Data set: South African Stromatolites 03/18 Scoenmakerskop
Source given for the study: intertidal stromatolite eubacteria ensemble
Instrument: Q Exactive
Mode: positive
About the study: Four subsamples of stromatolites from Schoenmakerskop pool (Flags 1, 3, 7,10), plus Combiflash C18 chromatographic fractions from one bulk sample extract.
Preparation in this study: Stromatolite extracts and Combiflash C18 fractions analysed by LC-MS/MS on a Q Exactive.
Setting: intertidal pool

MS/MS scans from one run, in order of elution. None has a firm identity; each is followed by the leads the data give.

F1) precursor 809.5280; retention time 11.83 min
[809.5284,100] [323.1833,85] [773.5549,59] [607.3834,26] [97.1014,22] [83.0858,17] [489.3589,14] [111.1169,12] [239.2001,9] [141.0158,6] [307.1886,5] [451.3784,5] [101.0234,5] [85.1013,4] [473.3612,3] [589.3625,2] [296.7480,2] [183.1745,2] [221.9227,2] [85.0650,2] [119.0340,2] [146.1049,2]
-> Small ions: 111.1169 C8H15+, 101.0234 C4H5O3+, 97.1014 C7H13+, 83.0858 C6H11+. No confident formula. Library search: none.

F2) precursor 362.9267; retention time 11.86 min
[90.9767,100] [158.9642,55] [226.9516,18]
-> Reads as inorganic or metal-containing ion. Confidence 0.80.

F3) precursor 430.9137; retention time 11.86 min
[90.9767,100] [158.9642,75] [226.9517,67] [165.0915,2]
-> Probably not a sample metabolite as such: salt cluster ion, C6H6O12Na7+. Confidence 0.84.

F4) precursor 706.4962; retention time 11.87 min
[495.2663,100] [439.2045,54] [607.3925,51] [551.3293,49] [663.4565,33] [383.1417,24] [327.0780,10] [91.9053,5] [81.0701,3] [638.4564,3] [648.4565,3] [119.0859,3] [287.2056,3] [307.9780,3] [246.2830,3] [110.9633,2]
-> Ranked ion formulas (unconfirmed): C44H69NO4P+ 0.13. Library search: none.

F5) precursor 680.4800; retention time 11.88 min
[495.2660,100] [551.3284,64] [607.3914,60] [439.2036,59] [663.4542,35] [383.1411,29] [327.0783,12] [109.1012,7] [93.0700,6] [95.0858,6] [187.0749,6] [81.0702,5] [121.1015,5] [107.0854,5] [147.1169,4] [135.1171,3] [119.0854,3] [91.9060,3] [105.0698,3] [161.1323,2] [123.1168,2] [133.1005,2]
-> [M+NH4]+ of C42H63O4P, probably Tris(2,4-di-tert-butylphenyl)phosphate, CC(C)(C)c1ccc(OP(=O)(Oc2ccc(C(C)(C)C)cc2C(C)(C)C)Oc2ccc(C(C)(C)C)cc2C(C)(C)C)c(C(C)(C)C)c1. Class: Organic phosphoric acids and derivatives. Confidence 0.82.
Ranked candidates for C42H63O4P [M+NH4]+: Tris(2,4-di-tert-butylphenyl)phosphate, CC(C)(C)c1ccc(OP(=O)(Oc2ccc(C(C)(C)C)cc2C(C)(C)C)Oc2ccc(C(C)(C)C)cc2C(C)(C)C)c(C(C)(C)C)c1 0.82; none of these 0.18
Peak formulas, by exact mass: m/z 81.0702 C6H9+; m/z 93.0700 C7H9+; m/z 95.0858 C7H11+; m/z 107.0854 C8H11+; m/z 109.1012 C8H13+; m/z 327.0783 C18H16O4P+; m/z 383.1411 C22H24O4P+; m/z 439.2036 C26H32O4P+; m/z 495.2660 C30H40O4P+; m/z 551.3284 C34H48O4P+; m/z 607.3914 C38H56O4P+ loss of C4H11N; m/z 663.4542 C42H64O4P+ loss of NH3

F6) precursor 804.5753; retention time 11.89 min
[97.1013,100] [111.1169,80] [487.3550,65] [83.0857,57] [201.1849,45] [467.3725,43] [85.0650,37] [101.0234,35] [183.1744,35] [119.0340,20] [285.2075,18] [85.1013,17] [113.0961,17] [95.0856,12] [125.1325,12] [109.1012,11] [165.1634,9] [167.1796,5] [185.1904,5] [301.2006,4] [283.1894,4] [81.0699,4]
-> Small ions: 165.1634 C12H21+, 125.1325 C9H17+, 113.0961 C7H13O+, 111.1169 C8H15+, 109.1012 C8H13+, 101.0234 C4H5O3+, 97.1013 C7H13+, 95.0856 C7H11+, 85.1013 C6H13+, 85.0650 C5H9O+, 83.0857 C6H11+. No confident formula. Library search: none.

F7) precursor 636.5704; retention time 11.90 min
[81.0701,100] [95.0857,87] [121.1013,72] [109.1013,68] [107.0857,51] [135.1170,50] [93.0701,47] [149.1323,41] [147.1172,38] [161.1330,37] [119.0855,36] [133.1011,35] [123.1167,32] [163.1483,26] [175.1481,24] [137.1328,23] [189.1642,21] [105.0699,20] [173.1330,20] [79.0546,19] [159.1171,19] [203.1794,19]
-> Ion C43H74NO2+, likely [M+NH4]+ of C43H70O2; structure open. Confidence 0.75.
Peak formulas, by exact mass: m/z 79.0546 C6H7+; m/z 81.0701 C6H9+; m/z 93.0701 C7H9+; m/z 95.0857 C7H11+; m/z 105.0699 C8H9+; m/z 107.0857 C8H11+; m/z 109.1013 C8H13+; m/z 119.0855 C9H11+; m/z 123.1167 C9H15+; m/z 133.1011 C10H13+; m/z 135.1170 C10H15+; m/z 137.1328 C10H17+; m/z 147.1172 C11H15+; m/z 149.1323 C11H17+; m/z 159.1171 C12H15+; m/z 161.1330 C12H17+; m/z 163.1483 C12H19+; m/z 173.1330 C13H17+; m/z 175.1481 C13H19+; m/z 189.1642 C14H21+; m/z 203.1794 C15H23+

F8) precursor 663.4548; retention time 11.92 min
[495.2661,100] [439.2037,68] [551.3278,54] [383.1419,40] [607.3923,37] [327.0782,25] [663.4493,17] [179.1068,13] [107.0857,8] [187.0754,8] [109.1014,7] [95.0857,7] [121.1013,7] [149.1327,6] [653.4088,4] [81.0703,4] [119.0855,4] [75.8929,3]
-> Neutral losses: C4H8 to 607.3923. Small ions: 149.1327 C11H17+, 109.1014 C8H13+, 107.0857 C8H11+, 95.0857 C7H11+. Ranked ion formulas (unconfirmed): C42H64O4P+ 0.49. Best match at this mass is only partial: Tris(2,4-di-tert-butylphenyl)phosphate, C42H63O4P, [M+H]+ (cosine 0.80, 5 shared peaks).

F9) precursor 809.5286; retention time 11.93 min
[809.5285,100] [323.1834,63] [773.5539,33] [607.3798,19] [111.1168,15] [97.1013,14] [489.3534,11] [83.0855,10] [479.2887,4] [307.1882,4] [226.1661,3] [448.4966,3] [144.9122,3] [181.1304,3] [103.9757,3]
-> Neutral losses: HCl to 773.5539. Small ions: 111.1168 C8H15+, 97.1013 C7H13+, 83.0855 C6H11+. No confident formula. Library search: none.

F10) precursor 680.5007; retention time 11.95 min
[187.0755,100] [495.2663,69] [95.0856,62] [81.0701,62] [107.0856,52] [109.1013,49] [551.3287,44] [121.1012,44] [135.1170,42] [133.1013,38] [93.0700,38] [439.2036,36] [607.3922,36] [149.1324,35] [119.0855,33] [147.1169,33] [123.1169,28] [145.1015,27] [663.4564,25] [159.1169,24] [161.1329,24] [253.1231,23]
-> Small ions: 161.1329 C12H17+, 159.1169 C12H15+, 149.1324 C11H17+, 147.1169 C11H15+, 145.1015 C11H13+, 135.1170 C10H15+, 133.1013 C10H13+, 123.1169 C9H15+, 119.0855 C9H11+, 109.1013 C8H13+, 107.0856 C8H11+, 95.0856 C7H11+, 93.0700 C7H9+, 81.0701 C6H9+. No confident formula. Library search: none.

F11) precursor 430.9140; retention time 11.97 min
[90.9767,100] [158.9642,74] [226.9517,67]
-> Probably not a sample metabolite as such: salt cluster ion, C6H6O12Na7+. Confidence 0.84.

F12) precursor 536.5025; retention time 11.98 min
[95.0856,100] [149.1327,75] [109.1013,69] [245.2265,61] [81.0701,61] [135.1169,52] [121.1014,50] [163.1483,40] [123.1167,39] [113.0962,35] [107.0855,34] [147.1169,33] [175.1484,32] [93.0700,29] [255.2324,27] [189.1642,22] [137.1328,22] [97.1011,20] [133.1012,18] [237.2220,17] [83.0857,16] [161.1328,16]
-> Ranked ion formulas (unconfirmed): C34H66NO3+ 0.71. Under C34H66NO3+: assigned ions: 255.2324 C16H31O2+, 245.2265 C18H29+, 237.2220 C16H29O+, 189.1642 C14H21+, 175.1484 C13H19+, 163.1483 C12H19+, 161.1328 C12H17+, 149.1327 C11H17+, 147.1169 C11H15+, 137.1328 C10H17+, 135.1169 C10H15+, 133.1012 C10H13+, 123.1167 C9H15+, 113.0962 C7H13O+, 109.1013 C8H13+, 107.0855 C8H11+, 97.1011 C7H13+, 95.0856 C7H11+, 93.0700 C7H9+, 83.0857 C6H11+, 81.0701 C6H9+. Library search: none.

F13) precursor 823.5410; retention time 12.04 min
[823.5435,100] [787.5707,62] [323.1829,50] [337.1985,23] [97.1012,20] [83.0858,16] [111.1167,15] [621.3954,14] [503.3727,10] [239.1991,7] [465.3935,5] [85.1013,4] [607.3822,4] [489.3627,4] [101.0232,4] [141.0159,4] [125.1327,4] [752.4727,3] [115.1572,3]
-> Small ions: 125.1327 C9H17+, 111.1167 C8H15+, 101.0232 C4H5O3+, 97.1012 C7H13+, 85.1013 C6H13+, 83.0858 C6H11+. No confident formula. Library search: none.

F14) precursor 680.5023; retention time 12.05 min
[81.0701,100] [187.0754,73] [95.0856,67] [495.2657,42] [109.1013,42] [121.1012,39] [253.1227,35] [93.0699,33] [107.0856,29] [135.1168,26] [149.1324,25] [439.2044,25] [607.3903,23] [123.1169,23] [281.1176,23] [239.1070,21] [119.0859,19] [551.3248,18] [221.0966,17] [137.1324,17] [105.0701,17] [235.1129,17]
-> Small ions: 149.1324 C11H17+, 137.1324 C10H17+, 135.1168 C10H15+, 123.1169 C9H15+, 119.0859 C9H11+, 109.1013 C8H13+, 107.0856 C8H11+, 105.0701 C8H9+, 95.0856 C7H11+, 93.0699 C7H9+, 81.0701 C6H9+. Ranked ion formulas (unconfirmed): C39H71NO6P+ 0.38. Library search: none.

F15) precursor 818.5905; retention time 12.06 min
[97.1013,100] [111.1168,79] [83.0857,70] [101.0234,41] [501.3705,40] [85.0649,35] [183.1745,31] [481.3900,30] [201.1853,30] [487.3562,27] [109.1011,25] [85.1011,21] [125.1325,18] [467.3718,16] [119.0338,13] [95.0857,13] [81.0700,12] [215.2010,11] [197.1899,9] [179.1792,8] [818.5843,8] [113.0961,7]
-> Small ions: 125.1325 C9H17+, 113.0961 C7H13O+, 111.1168 C8H15+, 109.1011 C8H13+, 101.0234 C4H5O3+, 97.1013 C7H13+, 95.0857 C7H11+, 85.1011 C6H13+, 85.0649 C5H9O+, 83.0857 C6H11+, 81.0700 C6H9+. No confident formula. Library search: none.

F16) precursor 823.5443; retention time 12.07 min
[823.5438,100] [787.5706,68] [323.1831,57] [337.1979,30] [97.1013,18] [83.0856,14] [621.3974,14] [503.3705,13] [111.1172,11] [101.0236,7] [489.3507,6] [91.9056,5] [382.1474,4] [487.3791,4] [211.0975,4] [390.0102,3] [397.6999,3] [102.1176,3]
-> Small ions: 111.1172 C8H15+, 101.0236 C4H5O3+, 97.1013 C7H13+, 83.0856 C6H11+. No confident formula. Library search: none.

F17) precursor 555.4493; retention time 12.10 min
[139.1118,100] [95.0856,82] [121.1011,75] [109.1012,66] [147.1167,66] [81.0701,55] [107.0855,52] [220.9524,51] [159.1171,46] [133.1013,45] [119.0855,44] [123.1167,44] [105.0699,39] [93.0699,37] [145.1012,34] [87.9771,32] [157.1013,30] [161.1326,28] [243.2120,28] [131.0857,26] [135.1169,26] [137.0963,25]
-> Small ions: 161.1326 C12H17+, 159.1171 C12H15+, 157.1013 C12H13+, 147.1167 C11H15+, 145.1012 C11H13+, 139.1118 C9H15O+, 137.0963 C9H13O+, 135.1169 C10H15+, 133.1013 C10H13+, 131.0857 C10H11+, 123.1167 C9H15+, 119.0855 C9H11+, 109.1012 C8H13+, 107.0855 C8H11+, 105.0699 C8H9+, 95.0856 C7H11+, 93.0699 C7H9+, 81.0701 C6H9+. Ranked ion formulas (unconfirmed): C30H59N4O5+ 0.17. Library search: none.

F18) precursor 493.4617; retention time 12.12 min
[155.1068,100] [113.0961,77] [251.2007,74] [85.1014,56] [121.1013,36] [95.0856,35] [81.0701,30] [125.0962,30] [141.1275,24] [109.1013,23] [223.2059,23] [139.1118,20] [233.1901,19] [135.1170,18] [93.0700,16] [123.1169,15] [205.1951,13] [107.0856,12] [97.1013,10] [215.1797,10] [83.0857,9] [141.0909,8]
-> Ranked ion formulas (unconfirmed): C32H61O3+ 0.88. Under C32H61O3+: fragments: 251.2007 C16H27O2+, 233.1901 C16H25O+, 223.2059 C15H27O+, 215.1797 C16H23+, 205.1951 C15H25+, 155.1068 C9H15O2+, 141.1275 C9H17O+, 141.0909 C8H13O2+, 139.1118 C9H15O+, 135.1170 C10H15+, 125.0962 C8H13O+, 123.1169 C9H15+, 113.0961 C7H13O+, 109.1013 C8H13+, 107.0856 C8H11+, 97.1013 C7H13+, 95.0856 C7H11+, 93.0700 C7H9+, 85.1014 C6H13+, 83.0857 C6H11+, 81.0701 C6H9+. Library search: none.

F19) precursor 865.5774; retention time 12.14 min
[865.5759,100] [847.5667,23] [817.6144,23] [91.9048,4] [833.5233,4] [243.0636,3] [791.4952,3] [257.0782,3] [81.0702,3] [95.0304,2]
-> Neutral losses: H2O to 847.5667. Small ions: 81.0702 C6H9+. No confident formula. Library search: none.

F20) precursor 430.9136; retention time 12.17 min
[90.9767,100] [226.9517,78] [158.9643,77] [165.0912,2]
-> Probably not a sample metabolite as such: salt cluster ion, C6H6O12Na7+. Confidence 0.84.

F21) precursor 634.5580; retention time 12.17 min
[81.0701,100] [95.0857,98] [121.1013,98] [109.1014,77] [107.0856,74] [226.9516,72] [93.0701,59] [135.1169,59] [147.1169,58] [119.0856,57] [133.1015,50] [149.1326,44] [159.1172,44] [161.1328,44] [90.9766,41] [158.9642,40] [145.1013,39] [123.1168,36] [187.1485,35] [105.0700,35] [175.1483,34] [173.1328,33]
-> Small ions: 173.1328 C13H17+, 161.1328 C12H17+, 159.1172 C12H15+, 149.1326 C11H17+, 147.1169 C11H15+, 145.1013 C11H13+, 135.1169 C10H15+, 133.1015 C10H13+, 123.1168 C9H15+, 119.0856 C9H11+, 109.1014 C8H13+, 107.0856 C8H11+, 105.0700 C8H9+, 95.0857 C7H11+, 93.0701 C7H9+, 81.0701 C6H9+. Ranked ion formulas (unconfirmed): C43H72NO2+ 0.31. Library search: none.

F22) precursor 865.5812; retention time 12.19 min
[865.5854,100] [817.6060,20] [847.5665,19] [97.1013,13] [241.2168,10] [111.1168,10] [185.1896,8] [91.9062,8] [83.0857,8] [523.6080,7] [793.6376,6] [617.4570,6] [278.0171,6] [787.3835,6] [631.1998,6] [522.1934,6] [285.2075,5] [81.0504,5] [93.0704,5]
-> Ion formula probably C45H86O13P+. Confidence 0.67.
Peak formulas, by exact mass: m/z 83.0857 C6H11+; m/z 93.0704 C7H9+; m/z 97.1013 C7H13+; m/z 111.1168 C8H15+; m/z 185.1896 C12H25O+; m/z 241.2168 C15H29O2+; m/z 285.2075 C16H29O4+; m/z 617.4570 C34H66O7P+; m/z 847.5665 C45H84O12P+ loss of H2O; m/z 865.5854 C45H86O13P+ precursor
